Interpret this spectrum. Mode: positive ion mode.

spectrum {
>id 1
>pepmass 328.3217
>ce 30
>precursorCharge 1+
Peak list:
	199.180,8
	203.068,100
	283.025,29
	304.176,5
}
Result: Composition C20H42NO2+; not identified further. Much of the strong signal is not assigned to this ion. Retention time: 59 s.

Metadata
Sample origin: Homo sapiens
Mass spectrometer: Thermo Q Exactive Plus Orbitrap
Method: HILIC, positive mode
Time: time point 6
Material: jejunum lumen supernatant
Run details: factor: Time point 6
Study: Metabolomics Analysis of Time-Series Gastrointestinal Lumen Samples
